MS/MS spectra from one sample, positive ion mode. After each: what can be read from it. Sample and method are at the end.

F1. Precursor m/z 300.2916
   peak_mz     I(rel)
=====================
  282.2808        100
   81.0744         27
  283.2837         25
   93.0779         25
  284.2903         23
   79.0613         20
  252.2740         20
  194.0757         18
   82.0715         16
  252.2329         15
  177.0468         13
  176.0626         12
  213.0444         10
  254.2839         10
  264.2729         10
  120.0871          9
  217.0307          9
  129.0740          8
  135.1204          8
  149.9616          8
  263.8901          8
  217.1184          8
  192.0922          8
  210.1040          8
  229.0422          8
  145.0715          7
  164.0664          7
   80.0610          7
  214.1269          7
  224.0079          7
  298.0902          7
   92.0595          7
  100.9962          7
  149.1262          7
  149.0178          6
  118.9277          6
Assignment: Best ion formula, uncertain: C18H38NO2+. RT 3.3 min.

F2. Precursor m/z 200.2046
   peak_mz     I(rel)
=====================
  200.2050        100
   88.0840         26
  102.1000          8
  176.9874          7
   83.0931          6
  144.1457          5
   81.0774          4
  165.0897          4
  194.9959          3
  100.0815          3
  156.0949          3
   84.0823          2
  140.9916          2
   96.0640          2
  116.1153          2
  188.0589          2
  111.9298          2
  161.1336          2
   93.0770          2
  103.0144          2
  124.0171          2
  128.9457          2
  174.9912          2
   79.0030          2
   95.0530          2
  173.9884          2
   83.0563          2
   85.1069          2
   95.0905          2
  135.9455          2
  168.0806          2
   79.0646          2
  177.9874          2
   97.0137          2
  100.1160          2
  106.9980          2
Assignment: No confident match or formula. RT 3.5 min.

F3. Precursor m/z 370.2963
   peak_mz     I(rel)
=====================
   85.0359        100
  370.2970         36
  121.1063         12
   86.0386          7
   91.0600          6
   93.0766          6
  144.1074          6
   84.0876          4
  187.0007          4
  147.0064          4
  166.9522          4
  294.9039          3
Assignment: Best ion formula, uncertain: C21H40NO4+. The call may need more than this one scan. RT 3.2 min.

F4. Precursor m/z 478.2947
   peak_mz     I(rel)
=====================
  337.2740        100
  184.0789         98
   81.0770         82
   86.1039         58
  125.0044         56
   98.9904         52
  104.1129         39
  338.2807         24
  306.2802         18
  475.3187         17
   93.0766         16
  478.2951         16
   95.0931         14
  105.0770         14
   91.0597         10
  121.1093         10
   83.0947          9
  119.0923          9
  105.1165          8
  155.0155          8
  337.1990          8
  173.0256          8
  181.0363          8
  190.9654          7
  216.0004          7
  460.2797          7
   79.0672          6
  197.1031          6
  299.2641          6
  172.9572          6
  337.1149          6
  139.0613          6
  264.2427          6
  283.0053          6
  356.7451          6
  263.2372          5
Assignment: Assigned ions: 338.2807 C17H41NO3P+, 337.2740 C21H37O3+, 306.2802 C20H36NO+, 263.2372 C18H31O+. Best ion formula, uncertain: C23H45NO7P+. RT 3.4 min.

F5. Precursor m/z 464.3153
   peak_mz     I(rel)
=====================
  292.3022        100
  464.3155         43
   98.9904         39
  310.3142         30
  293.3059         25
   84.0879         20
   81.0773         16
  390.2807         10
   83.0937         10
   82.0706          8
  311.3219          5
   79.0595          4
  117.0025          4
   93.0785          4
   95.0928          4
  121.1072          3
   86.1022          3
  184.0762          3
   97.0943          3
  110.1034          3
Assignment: Likely the lipid LPE O-18:2 (C23H46NO6P, [M+H]+). (p = 0.79). RT 3.6 min.

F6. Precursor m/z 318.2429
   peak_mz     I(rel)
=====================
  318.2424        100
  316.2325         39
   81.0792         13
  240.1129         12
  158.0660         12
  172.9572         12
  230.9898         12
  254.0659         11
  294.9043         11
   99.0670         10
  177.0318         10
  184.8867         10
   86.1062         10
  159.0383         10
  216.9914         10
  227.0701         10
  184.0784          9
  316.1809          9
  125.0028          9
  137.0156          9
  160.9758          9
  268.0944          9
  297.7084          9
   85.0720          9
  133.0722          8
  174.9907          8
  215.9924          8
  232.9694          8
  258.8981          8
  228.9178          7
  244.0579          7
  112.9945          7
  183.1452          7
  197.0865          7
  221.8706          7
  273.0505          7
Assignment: Best ion formula, uncertain: C20H32NO2+. Much of the strong signal is not assigned to this ion. RT 3.4 min.

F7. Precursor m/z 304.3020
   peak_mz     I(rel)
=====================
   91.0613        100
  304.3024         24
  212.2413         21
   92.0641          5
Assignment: Best ion formula, uncertain: C21H38N+. A better scan would help confirm this. Much of the strong signal is not assigned to this ion. RT 3.3 min.

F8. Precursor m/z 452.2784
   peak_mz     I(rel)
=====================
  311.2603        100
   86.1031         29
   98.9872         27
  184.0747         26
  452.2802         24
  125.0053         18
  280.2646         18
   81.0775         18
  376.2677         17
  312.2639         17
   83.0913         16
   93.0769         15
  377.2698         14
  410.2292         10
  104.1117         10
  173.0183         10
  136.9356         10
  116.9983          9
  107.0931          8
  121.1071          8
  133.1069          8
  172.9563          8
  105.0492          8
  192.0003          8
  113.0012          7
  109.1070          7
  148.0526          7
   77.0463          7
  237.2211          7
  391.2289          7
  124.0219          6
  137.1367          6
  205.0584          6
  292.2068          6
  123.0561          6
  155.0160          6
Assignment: Fragments: 311.2603 C19H35O3+, 184.0747 C5H15NO4P+. Best ion formula, uncertain: C21H43NO7P+. (p = 0.75). RT 3.3 min.

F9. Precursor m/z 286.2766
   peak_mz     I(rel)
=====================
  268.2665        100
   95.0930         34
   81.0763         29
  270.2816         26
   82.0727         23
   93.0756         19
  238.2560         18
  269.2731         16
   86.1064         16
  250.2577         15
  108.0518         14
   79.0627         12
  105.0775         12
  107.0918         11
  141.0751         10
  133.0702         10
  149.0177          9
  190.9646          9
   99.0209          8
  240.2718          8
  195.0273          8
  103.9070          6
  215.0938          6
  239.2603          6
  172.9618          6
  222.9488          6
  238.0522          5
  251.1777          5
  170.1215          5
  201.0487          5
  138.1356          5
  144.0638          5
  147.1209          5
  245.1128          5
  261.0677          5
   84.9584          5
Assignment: Best ion formula, uncertain: C17H36NO2+. A better scan would help confirm this. RT 3.2 min.

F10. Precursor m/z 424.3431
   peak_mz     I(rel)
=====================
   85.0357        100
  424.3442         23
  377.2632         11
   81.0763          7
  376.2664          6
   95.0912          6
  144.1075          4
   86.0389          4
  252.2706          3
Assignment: The ion is C25H46NO4+. A better scan would help confirm this. RT 3.4 min.

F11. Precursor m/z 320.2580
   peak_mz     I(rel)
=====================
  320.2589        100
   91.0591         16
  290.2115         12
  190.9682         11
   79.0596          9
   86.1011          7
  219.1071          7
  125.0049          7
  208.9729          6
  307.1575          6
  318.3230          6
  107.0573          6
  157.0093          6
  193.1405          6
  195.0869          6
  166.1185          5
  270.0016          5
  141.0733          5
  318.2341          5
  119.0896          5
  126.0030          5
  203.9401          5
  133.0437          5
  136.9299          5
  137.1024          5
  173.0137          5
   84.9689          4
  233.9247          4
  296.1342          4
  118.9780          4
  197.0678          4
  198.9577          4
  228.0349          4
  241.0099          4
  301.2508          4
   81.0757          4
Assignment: Best ion formula, uncertain: C20H34NO2+. RT 3.5 min.

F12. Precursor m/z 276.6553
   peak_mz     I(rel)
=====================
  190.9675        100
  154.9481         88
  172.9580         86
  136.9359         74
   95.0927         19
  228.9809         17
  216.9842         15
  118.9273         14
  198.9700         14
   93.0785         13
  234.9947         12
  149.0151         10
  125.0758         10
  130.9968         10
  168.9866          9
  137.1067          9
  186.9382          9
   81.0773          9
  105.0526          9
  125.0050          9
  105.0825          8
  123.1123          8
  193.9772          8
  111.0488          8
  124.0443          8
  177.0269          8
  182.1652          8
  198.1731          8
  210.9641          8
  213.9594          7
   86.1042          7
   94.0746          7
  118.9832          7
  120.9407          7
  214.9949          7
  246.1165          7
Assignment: Reads as inorganic or metal-containing ion. A better scan would help confirm this. (p = 0.78). RT 3.5 min.

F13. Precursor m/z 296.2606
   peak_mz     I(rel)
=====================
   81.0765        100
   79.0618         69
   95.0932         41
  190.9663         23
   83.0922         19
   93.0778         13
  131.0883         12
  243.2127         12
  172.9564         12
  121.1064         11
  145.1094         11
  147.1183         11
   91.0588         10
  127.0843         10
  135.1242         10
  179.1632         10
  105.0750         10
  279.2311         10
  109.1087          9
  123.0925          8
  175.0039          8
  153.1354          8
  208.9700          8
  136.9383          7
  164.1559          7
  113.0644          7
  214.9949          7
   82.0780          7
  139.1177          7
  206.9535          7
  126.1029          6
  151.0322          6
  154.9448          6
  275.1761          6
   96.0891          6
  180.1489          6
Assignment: Best ion formula, uncertain: C18H34NO2+. Much of the strong signal is not assigned to this ion. RT 3.6 min.

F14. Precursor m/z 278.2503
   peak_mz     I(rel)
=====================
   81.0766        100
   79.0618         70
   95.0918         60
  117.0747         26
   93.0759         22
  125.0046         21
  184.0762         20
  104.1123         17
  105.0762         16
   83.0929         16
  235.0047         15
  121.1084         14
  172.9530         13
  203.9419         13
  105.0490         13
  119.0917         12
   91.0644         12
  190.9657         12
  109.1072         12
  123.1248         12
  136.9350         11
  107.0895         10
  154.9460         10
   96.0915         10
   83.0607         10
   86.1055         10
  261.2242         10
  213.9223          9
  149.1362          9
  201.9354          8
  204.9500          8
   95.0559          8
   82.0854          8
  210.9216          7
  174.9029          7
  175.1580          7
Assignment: Best ion formula, uncertain: C18H32NO+. A better scan would help confirm this. Much of the strong signal is not assigned to this ion. RT 3.4 min.

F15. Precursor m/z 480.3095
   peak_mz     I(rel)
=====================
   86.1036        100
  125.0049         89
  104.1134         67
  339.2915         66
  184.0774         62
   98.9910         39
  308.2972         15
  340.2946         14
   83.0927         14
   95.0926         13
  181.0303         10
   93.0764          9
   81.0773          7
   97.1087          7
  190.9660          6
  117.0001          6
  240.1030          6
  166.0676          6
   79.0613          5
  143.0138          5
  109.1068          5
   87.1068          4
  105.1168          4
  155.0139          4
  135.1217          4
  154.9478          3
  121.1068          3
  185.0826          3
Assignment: The ion is C23H47NO7P+. Much of the strong signal is not assigned to this ion. RT 3.6 min.

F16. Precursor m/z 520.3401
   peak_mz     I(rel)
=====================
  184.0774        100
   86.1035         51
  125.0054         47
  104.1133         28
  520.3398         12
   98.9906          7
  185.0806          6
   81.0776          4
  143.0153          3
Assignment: Best ion formula, uncertain: C26H51NO7P+. The call may need more than this one scan. Much of the strong signal is not assigned to this ion. RT 3.4 min.

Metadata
Organism or sample type: Mus musculus
Mass spectrometer: impact
Preparation in this study: Tissue homogenized in 50% methanol (aqueous) then 3:1 dichloromethane:methanol (organic); UHPLC C8 column, water/acetonitrile with 0.1% formic acid; Bruker Maxis Impact HD QTOF, positive mode, data-dependent MS/MS.
Extract: aqueous (50% methanol)
Material: ear tissue, lesion-adjacent edge or matched edge
Treatment: uninfected control
Time: 8 weeks post-infection
Study: Leishmania major ear infection Apr 2017
